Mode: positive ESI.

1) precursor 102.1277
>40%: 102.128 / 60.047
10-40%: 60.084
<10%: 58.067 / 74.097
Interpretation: Ion formula probably C6H16N+. tR 317 s.

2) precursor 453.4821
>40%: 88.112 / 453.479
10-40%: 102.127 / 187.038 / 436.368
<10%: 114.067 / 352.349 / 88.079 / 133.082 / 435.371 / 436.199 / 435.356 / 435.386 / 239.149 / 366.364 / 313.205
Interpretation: Ion formula probably C29H61N2O+. A better scan would help confirm this. tR 320 s.
Peak assignments: 88.112 = C5H14N+; 102.127 = C6H16N+; 453.479 = C29H61N2O+ (precursor)

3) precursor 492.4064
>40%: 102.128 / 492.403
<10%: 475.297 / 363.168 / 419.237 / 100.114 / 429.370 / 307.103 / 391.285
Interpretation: Ion formula probably C30H54NO4+. A better scan would help confirm this. tR 320 s.
Peak assignments: 102.128 = C6H16N+; 492.403 = C30H54NO4+ (precursor)

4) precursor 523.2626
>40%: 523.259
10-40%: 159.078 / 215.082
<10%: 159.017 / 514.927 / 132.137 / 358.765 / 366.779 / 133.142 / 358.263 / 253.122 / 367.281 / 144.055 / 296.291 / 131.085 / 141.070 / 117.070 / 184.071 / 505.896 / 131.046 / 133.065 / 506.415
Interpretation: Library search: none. Formula: undetermined. Low-mass fragments fit 141.070 C11H9+, 132.137 C7H18NO+, 131.085 C10H11+, 117.070 C9H9+. tR 320 s.

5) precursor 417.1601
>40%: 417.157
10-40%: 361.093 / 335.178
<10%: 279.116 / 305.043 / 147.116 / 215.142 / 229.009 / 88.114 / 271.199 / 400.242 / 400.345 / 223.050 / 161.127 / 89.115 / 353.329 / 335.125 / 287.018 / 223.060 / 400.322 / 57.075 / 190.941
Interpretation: Composition C19H31O6P2+; not identified further. A better scan would help confirm this. tR 322 s.

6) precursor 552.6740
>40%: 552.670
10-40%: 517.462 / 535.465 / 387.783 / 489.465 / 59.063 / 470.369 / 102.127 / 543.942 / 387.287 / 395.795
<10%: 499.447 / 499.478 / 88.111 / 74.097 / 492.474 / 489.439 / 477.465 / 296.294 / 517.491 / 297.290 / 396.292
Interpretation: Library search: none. Formula: undetermined. Low-mass fragments fit 102.127 C6H16N+, 88.111 C5H14N+, 74.097 C4H12N+. tR 325 s.

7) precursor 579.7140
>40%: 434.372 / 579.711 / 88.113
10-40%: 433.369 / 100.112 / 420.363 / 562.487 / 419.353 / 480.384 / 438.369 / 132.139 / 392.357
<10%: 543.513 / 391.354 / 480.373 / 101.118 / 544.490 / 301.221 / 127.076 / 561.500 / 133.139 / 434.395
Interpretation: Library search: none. Formula: undetermined. Low-mass fragments fit 132.139 C7H18NO+, 127.076 C7H11O2+, 100.112 C6H14N+, 88.113 C5H14N+. tR 326 s.

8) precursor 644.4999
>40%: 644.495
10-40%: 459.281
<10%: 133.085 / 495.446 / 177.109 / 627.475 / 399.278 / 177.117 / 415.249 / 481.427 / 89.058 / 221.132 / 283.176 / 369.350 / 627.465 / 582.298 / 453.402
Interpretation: C32H70NO11+; most likely C32H66O11 as [M+NH4]+. No structure assigned. A better scan would help confirm this. tR 328 s.
Chance of each structure for C32H66O11 [M+NH4]+: CCCCCCCCCCCCOCCOCCOCCOCCOCCOCCOCCOCCOCCOCCO, p=28%; none of these, p=72%
Peak assignments: 133.085 = C6H13O3+; 221.132 = C17H17+; 283.176 = C12H27O7+; 459.281 = C20H43O11+; 481.427 = C30H57O4+; 644.495 = C32H70NO11+ (precursor)

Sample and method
Organism or sample type: Rattus norvegicus
Sample metadata: treatment: 8 weeks exercise training; time: 106 week of age; method: RP LC-QTOF; sex: Female; material: plasma; strain: high responder to training (HRT)
Title: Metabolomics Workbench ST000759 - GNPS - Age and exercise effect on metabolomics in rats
